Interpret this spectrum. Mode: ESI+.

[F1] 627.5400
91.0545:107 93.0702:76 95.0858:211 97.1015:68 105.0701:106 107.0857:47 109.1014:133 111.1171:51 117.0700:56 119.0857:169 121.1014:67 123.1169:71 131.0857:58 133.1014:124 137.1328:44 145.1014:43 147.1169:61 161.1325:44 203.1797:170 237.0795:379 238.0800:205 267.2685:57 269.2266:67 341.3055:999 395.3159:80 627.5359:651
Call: Fragments with one fitting formula: 147.1169 C11H15+, 133.1014 C10H13+, 131.0857 C10H11+, 123.1169 C9H15+, 121.1014 C9H13+, 119.0857 C9H11+, 117.0700 C9H9+, 111.1171 C8H15+, 109.1014 C8H13+, 105.0701 C8H9+, 97.1015 C7H13+, 95.0858 C7H11+, 93.0702 C7H9+, 91.0545 C7H7+. Eluted at 3007 s.

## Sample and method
Species: Mus musculus
MS platform: LTQ Orbitrap Velos
Preparation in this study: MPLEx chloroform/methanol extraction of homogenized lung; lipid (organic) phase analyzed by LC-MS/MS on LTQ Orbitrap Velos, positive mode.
Material: lung
Time: 2 days
Method: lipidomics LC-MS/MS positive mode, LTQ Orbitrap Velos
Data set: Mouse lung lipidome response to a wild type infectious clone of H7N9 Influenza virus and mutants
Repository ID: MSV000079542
